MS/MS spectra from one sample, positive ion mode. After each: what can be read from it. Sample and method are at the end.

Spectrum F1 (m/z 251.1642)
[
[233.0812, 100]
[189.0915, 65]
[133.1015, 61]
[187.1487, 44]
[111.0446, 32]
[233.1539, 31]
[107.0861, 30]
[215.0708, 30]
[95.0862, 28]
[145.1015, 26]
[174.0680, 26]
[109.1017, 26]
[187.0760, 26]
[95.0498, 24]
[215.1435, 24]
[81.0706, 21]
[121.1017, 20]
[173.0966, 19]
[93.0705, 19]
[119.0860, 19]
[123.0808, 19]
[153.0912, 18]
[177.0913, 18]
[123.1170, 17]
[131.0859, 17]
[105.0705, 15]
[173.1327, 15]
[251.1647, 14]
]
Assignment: C15H23O3+; most likely C15H22O3 as [M+H]+. No structure assigned. Estimated probability 0.95. Retention time: 11.7 min.
Assigned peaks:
81.0706 C6H9+
93.0705 C7H9+
95.0498 C6H7O+
95.0862 C7H11+
105.0705 C8H9+
107.0861 C8H11+
109.1017 C8H13+
111.0446 C6H7O2+
119.0860 C9H11+
121.1017 C9H13+
123.0808 C8H11O+
123.1170 C9H15+
131.0859 C10H11+
133.1015 C10H13+
145.1015 C11H13+
153.0912 C9H13O2+ loss of C6H10O
173.0966 C12H13O+ loss of C3H10O2
173.1327 C13H17+ loss of C2H6O3
177.0913 C11H13O2+ loss of C4H10O
187.1487 C14H19+ loss of CH2O2 + H2O
189.0915 C12H13O2+ loss of C3H10O
215.1435 C15H19O+ loss of 2 H2O
233.1539 C15H21O2+ loss of H2O
251.1647 C15H23O3+ (precursor)

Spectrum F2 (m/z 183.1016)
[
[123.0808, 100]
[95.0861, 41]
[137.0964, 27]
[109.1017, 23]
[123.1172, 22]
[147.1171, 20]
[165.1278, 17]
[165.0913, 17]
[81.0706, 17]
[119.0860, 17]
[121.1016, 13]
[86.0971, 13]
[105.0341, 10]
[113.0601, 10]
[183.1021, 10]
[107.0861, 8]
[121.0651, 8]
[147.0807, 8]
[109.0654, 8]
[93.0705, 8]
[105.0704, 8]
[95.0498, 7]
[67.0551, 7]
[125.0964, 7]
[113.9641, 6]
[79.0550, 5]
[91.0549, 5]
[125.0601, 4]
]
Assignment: Losses from the precursor: H2O to 165.0913, CH2O2 to 137.0964, C2H4O2 to 123.0808, C2H2O3 to 109.1017. Low-mass fragments fit 123.1172 C9H15+, 121.1016 C9H13+, 119.0860 C9H11+, 109.1017 C8H13+, 107.0861 C8H11+, 105.0704 C8H9+, 95.0861 C7H11+, 93.0705 C7H9+, 81.0706 C6H9+, 79.0550 C6H7+, 67.0551 C5H7+. Retention time: 11.7 min.

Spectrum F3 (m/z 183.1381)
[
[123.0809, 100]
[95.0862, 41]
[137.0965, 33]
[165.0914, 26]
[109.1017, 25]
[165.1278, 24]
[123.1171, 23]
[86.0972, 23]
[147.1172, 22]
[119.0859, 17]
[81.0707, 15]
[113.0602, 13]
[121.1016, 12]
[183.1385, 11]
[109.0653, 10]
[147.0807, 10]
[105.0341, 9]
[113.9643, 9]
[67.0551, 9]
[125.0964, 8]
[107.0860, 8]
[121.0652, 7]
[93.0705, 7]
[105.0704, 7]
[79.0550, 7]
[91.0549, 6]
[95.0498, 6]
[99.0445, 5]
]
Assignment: Losses from the precursor: H2O to 165.1278, 2 H2O to 147.1172, C2H6O to 137.0965, C2H4O2 to 123.1171. Low-mass fragments fit 123.1171 C9H15+, 121.1016 C9H13+, 109.1017 C8H13+, 107.0860 C8H11+, 95.0862 C7H11+, 95.0498 C6H7O+, 93.0705 C7H9+, 81.0707 C6H9+, 79.0550 C6H7+, 67.0551 C5H7+. Retention time: 11.7 min.

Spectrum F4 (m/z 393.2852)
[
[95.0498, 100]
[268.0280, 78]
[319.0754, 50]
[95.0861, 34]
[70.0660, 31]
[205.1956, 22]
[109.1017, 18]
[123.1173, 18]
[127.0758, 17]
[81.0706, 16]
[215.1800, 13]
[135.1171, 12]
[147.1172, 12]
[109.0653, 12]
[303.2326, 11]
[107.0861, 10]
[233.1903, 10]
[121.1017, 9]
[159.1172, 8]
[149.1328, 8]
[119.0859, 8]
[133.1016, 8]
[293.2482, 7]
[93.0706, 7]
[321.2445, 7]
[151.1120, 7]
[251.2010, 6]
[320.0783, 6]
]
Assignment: Low-mass fragments fit 159.1172 C12H15+, 149.1328 C11H17+, 147.1172 C11H15+, 135.1171 C10H15+, 133.1016 C10H13+, 123.1173 C9H15+, 121.1017 C9H13+, 119.0859 C9H11+, 109.1017 C8H13+, 107.0861 C8H11+, 95.0861 C7H11+, 93.0706 C7H9+, 81.0706 C6H9+, 70.0660 C4H8N+. Retention time: 11.7 min.

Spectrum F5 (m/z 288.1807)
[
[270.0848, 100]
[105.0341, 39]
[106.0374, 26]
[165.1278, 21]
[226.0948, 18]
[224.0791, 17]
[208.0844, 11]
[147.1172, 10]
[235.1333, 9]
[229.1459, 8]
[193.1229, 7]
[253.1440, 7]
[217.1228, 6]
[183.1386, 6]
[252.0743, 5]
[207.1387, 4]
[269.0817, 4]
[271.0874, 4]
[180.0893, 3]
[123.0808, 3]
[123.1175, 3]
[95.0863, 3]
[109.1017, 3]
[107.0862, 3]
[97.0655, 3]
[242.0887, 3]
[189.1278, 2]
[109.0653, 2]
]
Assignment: Ion formula C14H26NO5+; adduct and structure open. A better scan would help confirm this. Much of the strong signal is not assigned to this ion. Retention time: 11.8 min.

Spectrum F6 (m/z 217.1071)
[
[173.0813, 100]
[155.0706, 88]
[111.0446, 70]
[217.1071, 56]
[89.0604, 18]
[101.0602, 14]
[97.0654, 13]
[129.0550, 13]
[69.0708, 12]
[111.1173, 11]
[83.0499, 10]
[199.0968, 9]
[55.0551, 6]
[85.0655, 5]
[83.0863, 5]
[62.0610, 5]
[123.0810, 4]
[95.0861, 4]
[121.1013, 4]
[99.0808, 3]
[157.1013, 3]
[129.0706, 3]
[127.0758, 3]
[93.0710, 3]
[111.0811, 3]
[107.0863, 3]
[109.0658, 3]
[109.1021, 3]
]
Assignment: Tentatively Lactone G (AA-DEG), O=C1CCCCC(=O)OCCOCCO1 (C10H16O5, [M+H]+). Estimated probability 0.60. Retention time: 11.8 min.
Ranked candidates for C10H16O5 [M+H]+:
Lactone G (AA-DEG), O=C1CCCCC(=O)OCCOCCO1 (0.60)
something else (0.40)
Assigned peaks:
55.0551 C4H7+
69.0708 C5H9+
83.0499 C5H7O+
83.0863 C6H11+
85.0655 C5H9O+
89.0604 C4H9O2+
97.0654 C6H9O+
101.0602 C5H9O2+
111.0446 C6H7O2+
111.1173 C8H15+
123.0810 C8H11O+ loss of C2H6O4
129.0550 C6H9O3+ loss of C4H8O2
155.0706 C8H11O3+ loss of C2H6O2
173.0813 C8H13O4+ loss of C2H4O
199.0968 C10H15O4+ loss of H2O
217.1071 C10H17O5+ (precursor)

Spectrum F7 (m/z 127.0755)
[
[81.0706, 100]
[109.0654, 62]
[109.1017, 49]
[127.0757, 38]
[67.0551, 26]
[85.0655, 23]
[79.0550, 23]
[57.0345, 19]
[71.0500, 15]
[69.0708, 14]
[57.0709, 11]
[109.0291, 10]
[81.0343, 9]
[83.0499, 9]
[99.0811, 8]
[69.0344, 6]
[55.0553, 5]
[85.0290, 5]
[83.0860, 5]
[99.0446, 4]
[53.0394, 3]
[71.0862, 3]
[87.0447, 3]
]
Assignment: C7H11O2+; most likely C7H10O2 as [M+H]+. No structure assigned. Estimated probability 0.87. Retention time: 11.8 min.
Assigned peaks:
55.0553 C4H7+ loss of C3H4O2
57.0345 C3H5O+ loss of C4H6O
57.0709 C4H9+ loss of C3H2O2
67.0551 C5H7+ loss of C2H4O2
69.0344 C4H5O+ loss of C3H6O
69.0708 C5H9+ loss of C2H2O2
71.0500 C4H7O+ loss of C3H4O
79.0550 C6H7+ loss of CH4O2
81.0343 C5H5O+ loss of C2H6O
81.0706 C6H9+ loss of CH2O2
83.0499 C5H7O+ loss of C2H4O
83.0860 C6H11+ loss of CO2
85.0290 C4H5O2+ loss of C3H6
85.0655 C5H9O+ loss of C2H2O
99.0811 C6H11O+ loss of CO
109.0654 C7H9O+ loss of H2O
127.0757 C7H11O2+ (precursor)

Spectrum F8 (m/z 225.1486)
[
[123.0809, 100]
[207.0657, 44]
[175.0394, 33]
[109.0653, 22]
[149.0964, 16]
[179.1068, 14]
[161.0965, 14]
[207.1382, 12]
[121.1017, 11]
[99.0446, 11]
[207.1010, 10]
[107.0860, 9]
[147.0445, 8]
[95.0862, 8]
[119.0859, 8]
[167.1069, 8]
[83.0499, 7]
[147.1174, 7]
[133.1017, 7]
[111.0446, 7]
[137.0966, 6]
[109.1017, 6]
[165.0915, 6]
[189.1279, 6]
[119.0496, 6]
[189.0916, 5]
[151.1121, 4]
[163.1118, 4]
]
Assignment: C13H21O3+; most likely C13H20O3 as [M+H]+. No structure assigned. Estimated probability 0.83. Retention time: 11.8 min.
Assigned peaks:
83.0499 C5H7O+
95.0862 C7H11+
99.0446 C5H7O2+
107.0860 C8H11+
109.0653 C7H9O+
109.1017 C8H13+
111.0446 C6H7O2+
119.0496 C8H7O+
119.0859 C9H11+
121.1017 C9H13+
123.0809 C8H11O+
133.1017 C10H13+ loss of C3H8O3
137.0966 C9H13O+ loss of C4H8O2
147.1174 C11H15+ loss of C2H6O3
149.0964 C10H13O+ loss of C3H8O2
151.1121 C10H15O+ loss of C3H6O2
161.0965 C11H13O+ loss of C2H8O2
163.1118 C11H15O+ loss of C2H6O2
165.0915 C10H13O2+ loss of C3H8O
167.1069 C10H15O2+ loss of C3H6O
179.1068 C11H15O2+ loss of C2H6O
189.1279 C13H17O+ loss of 2 H2O
207.1382 C13H19O2+ loss of H2O

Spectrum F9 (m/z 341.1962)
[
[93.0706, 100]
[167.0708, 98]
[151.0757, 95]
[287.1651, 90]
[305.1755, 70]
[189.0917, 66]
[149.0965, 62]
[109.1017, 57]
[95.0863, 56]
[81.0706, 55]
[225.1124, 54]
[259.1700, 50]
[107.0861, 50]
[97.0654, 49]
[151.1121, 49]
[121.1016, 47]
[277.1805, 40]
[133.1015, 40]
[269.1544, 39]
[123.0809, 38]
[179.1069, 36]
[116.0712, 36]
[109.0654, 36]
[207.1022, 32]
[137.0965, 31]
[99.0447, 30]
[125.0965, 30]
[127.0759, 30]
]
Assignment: Losses from the precursor: 2 H2O to 305.1755, 3 H2O to 287.1651, CH2O2 + H2O to 277.1805. Low-mass fragments fit 133.1015 C10H13+, 121.1016 C9H13+, 116.0712 C5H10NO2+, 109.1017 C8H13+, 107.0861 C8H11+, 95.0863 C7H11+, 93.0706 C7H9+, 81.0706 C6H9+. Retention time: 11.8 min.

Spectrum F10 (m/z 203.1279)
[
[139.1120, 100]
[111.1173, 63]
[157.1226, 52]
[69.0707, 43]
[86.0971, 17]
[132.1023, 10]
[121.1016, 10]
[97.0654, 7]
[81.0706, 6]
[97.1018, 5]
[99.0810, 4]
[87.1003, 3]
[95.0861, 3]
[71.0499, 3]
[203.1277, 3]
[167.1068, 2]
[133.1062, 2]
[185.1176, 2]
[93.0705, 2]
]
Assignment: Losses from the precursor: CH2O2 to 157.1226, CH2O2 + H2O to 139.1120. Low-mass fragments fit 111.1173 C8H15+, 97.1018 C7H13+, 86.0971 C5H12N+, 81.0706 C6H9+, 69.0707 C5H9+. Retention time: 11.8 min.

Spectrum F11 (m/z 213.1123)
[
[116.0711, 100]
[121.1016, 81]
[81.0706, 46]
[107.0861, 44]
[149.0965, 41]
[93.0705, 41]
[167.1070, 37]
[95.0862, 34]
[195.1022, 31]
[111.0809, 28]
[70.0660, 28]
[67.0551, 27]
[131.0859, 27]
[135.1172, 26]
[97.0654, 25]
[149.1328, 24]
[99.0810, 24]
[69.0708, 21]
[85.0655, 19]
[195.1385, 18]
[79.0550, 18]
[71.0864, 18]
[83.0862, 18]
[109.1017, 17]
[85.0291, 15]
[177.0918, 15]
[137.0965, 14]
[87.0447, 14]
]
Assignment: Losses from the precursor: H2O to 195.1022, CH2O2 to 167.1070, CH2O2 + H2O to 149.0965, C5H8O4 to 81.0706. Low-mass fragments fit 135.1172 C10H15+, 121.1016 C9H13+, 109.1017 C8H13+, 107.0861 C8H11+, 95.0862 C7H11+, 93.0705 C7H9+, 87.0447 C4H7O2+, 85.0655 C5H9O+, 85.0291 C4H5O2+, 83.0862 C6H11+, 81.0706 C6H9+, 79.0550 C6H7+, 71.0864 C5H11+, 70.0660 C4H8N+, 69.0708 C5H9+, 67.0551 C5H7+. Retention time: 11.8 min.

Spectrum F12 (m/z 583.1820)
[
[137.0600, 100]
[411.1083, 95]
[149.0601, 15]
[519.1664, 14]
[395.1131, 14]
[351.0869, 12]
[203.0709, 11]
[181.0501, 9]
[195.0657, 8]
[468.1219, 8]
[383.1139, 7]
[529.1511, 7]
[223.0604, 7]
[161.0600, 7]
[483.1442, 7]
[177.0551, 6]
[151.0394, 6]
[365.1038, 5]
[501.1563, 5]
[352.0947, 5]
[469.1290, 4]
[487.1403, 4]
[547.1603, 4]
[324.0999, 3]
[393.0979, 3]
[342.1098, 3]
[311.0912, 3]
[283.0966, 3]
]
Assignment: Best ion formula, uncertain: C30H31O12+. A better scan would help confirm this. Estimated probability 0.72. Retention time: 11.8 min.
Assigned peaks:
137.0600 C8H9O2+
149.0601 C9H9O2+
151.0394 C8H7O3+
161.0600 C10H9O2+
177.0551 C10H9O3+
181.0501 C9H9O4+
195.0657 C10H11O4+
203.0709 C12H11O3+
223.0604 C11H11O5+
351.0869 C20H15O6+
365.1038 C21H17O6+
383.1139 C21H19O7+
395.1131 C22H19O7+
411.1083 C22H19O8+
469.1290 C28H21O7+
483.1442 C29H23O7+
501.1563 C29H25O8+ loss of CH6O4
519.1664 C29H27O9+ loss of CH2O2 + H2O
529.1511 C30H25O9+ loss of 3 H2O

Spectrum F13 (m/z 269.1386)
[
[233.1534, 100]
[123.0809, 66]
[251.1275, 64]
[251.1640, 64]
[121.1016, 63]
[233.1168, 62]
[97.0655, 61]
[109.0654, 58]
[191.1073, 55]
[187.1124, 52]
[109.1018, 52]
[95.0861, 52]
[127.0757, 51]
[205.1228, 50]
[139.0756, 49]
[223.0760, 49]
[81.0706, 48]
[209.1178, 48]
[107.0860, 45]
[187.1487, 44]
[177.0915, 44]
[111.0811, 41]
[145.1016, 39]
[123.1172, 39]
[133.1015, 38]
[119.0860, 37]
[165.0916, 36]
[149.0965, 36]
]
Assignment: Ion formula C14H21O5+; adduct and structure open. Estimated probability 0.99. Retention time: 11.8 min.
Assigned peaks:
81.0706 C6H9+
95.0861 C7H11+
97.0655 C6H9O+
107.0860 C8H11+
109.0654 C7H9O+
109.1018 C8H13+
111.0811 C7H11O+
119.0860 C9H11+
121.1016 C9H13+
123.0809 C8H11O+
123.1172 C9H15+
127.0757 C7H11O2+
133.1015 C10H13+
139.0756 C8H11O2+
145.1016 C11H13+
149.0965 C10H13O+
165.0916 C10H13O2+
177.0915 C11H13O2+ loss of C3H8O3
187.1124 C13H15O+ loss of CH6O4
191.1073 C12H15O2+ loss of C2H6O3
205.1228 C13H17O2+ loss of CH2O2 + H2O
209.1178 C12H17O3+ loss of C2H4O2
251.1275 C14H19O4+ loss of H2O

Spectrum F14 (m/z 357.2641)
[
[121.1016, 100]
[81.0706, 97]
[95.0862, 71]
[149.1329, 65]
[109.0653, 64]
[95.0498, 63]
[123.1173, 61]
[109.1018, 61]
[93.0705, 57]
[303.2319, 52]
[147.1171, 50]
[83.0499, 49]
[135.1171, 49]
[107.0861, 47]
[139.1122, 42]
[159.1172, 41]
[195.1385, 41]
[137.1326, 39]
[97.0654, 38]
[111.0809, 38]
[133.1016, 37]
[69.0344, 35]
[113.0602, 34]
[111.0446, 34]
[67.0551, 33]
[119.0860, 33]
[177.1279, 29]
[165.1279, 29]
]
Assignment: C20H37O5+; most likely C20H36O5 as [M+H]+. No structure assigned. Estimated probability 0.77. Retention time: 11.8 min.
Assigned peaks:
67.0551 C5H7+
69.0344 C4H5O+
81.0706 C6H9+
83.0499 C5H7O+
93.0705 C7H9+
95.0498 C6H7O+
95.0862 C7H11+
97.0654 C6H9O+
107.0861 C8H11+
109.0653 C7H9O+
109.1018 C8H13+
111.0446 C6H7O2+
111.0809 C7H11O+
113.0602 C6H9O2+
119.0860 C9H11+
121.1016 C9H13+
123.1173 C9H15+
133.1016 C10H13+
135.1171 C10H15+
137.1326 C10H17+
139.1122 C9H15O+
147.1171 C11H15+
149.1329 C11H17+
159.1172 C12H15+
165.1279 C11H17O+
177.1279 C12H17O+
195.1385 C12H19O2+
303.2319 C20H31O2+ loss of 3 H2O

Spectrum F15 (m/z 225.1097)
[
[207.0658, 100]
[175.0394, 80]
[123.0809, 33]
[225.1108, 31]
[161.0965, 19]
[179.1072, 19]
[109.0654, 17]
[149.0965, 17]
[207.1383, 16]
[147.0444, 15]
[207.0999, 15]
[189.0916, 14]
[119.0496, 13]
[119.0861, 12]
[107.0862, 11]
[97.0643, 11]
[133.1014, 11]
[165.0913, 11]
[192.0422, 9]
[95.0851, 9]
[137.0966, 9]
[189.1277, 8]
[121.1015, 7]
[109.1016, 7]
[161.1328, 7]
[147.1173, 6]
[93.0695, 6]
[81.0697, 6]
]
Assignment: Best ion formula, uncertain: C10H18NaO4+. A better scan would help confirm this. Much of the strong signal is not assigned to this ion. Retention time: 11.8 min.

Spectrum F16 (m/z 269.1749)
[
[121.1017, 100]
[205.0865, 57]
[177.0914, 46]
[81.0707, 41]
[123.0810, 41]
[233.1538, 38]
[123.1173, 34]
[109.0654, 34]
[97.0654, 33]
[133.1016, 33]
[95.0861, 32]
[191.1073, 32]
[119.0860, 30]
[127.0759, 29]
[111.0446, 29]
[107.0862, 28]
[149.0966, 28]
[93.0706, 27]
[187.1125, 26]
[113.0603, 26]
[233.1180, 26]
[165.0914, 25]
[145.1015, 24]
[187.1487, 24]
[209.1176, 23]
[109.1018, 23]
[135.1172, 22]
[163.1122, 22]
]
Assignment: C15H25O4+; most likely C15H24O4 as [M+H]+. No structure assigned. Estimated probability 0.85. Retention time: 11.8 min.
Assigned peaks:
81.0707 C6H9+
93.0706 C7H9+
95.0861 C7H11+
97.0654 C6H9O+
107.0862 C8H11+
109.0654 C7H9O+
109.1018 C8H13+
111.0446 C6H7O2+
113.0603 C6H9O2+
119.0860 C9H11+
121.1017 C9H13+
123.0810 C8H11O+
123.1173 C9H15+
127.0759 C7H11O2+
133.1016 C10H13+
135.1172 C10H15+
145.1015 C11H13+
149.0966 C10H13O+
163.1122 C11H15O+
165.0914 C10H13O2+
187.1125 C13H15O+ loss of C2H10O3
187.1487 C14H19+ loss of CH6O4
191.1073 C12H15O2+ loss of C3H10O2
209.1176 C12H17O3+ loss of C3H8O
233.1538 C15H21O2+ loss of 2 H2O

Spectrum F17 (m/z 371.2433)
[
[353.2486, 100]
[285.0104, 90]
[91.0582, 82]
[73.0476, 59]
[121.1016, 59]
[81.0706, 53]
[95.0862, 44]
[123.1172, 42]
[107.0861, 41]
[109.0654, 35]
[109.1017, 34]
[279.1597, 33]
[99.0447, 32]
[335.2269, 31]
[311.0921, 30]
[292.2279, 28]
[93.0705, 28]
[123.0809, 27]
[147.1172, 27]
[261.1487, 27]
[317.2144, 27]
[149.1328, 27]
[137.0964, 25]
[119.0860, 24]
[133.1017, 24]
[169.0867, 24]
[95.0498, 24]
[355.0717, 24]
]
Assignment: Ion formula C20H35O6+; adduct and structure open. Another ion of the same compound would help confirm this. Estimated probability 0.94. Retention time: 11.8 min.
Assigned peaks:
81.0706 C6H9+
93.0705 C7H9+
95.0498 C6H7O+
95.0862 C7H11+
99.0447 C5H7O2+
107.0861 C8H11+
109.0654 C7H9O+
109.1017 C8H13+
119.0860 C9H11+
121.1016 C9H13+
123.0809 C8H11O+
123.1172 C9H15+
133.1017 C10H13+
137.0964 C9H13O+
147.1172 C11H15+
149.1328 C11H17+
169.0867 C9H13O3+
317.2144 C20H29O3+ loss of 3 H2O

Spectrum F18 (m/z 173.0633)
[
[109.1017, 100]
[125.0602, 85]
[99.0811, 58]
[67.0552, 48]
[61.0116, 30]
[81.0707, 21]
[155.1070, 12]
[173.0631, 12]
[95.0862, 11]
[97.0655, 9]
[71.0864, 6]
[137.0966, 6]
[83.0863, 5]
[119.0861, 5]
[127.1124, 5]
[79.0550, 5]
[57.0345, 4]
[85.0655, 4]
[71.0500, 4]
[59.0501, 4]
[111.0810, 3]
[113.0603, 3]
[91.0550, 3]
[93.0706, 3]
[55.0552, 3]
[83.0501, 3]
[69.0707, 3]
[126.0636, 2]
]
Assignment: C8H13O2S+; most likely C8H12O2S as [M+H]+. No structure assigned. Estimated probability 0.87. Retention time: 11.8 min.
Assigned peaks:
57.0345 C3H5O+
61.0116 C2H5S+
67.0552 C5H7+
71.0864 C5H11+
79.0550 C6H7+ loss of C2H6O2S
81.0707 C6H9+ loss of C2H4O2S
83.0863 C6H11+ loss of C2H2O2S
95.0862 C7H11+ loss of CH2O2S
97.0655 C6H9O+ loss of C2H4OS
99.0811 C6H11O+ loss of C2H2OS
109.1017 C8H13+ loss of O2S
125.0602 C7H9O2+ loss of CH4S
173.0631 C8H13O2S+ (precursor)

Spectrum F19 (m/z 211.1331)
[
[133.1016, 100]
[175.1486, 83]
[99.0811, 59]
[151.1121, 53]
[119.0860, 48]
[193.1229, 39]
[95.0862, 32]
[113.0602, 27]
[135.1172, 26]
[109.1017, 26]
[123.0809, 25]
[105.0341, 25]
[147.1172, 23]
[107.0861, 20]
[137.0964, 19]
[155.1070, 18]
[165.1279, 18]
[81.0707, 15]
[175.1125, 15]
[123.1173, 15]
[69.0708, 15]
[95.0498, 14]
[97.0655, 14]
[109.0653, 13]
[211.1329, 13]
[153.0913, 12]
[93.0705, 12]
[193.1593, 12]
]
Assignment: C12H19O3+; most likely C12H18O3 as [M+H]+. No structure assigned. Estimated probability 0.81. Retention time: 11.9 min.
Assigned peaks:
69.0708 C5H9+
81.0707 C6H9+
93.0705 C7H9+
95.0498 C6H7O+
95.0862 C7H11+
97.0655 C6H9O+
99.0811 C6H11O+
105.0341 C7H5O+
107.0861 C8H11+
109.0653 C7H9O+
109.1017 C8H13+
113.0602 C6H9O2+ loss of C6H10O
119.0860 C9H11+ loss of C3H8O3
123.0809 C8H11O+ loss of C4H8O2
123.1173 C9H15+ loss of C3H4O3
133.1016 C10H13+ loss of C2H6O3
135.1172 C10H15+ loss of C2H4O3
137.0964 C9H13O+ loss of C3H6O2
147.1172 C11H15+ loss of CH2O2 + H2O
151.1121 C10H15O+ loss of C2H4O2
153.0913 C9H13O2+ loss of C3H6O
155.1070 C9H15O2+ loss of C3H4O
165.1279 C11H17O+ loss of CH2O2
175.1125 C12H15O+ loss of 2 H2O
193.1229 C12H17O2+ loss of H2O
211.1329 C12H19O3+ (precursor)

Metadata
Source: Mus musculus
MS platform: Q-Exactive
Study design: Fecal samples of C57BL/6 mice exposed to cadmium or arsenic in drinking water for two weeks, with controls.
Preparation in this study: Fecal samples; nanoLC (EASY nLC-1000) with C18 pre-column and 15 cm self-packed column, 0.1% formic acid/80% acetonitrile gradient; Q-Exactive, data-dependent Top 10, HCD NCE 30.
Sample: medium: drinking water; time: 2 weeks exposure; method: nanoLC Q-Exactive positive DDA; material: feces; strain: C57BL/6
Title: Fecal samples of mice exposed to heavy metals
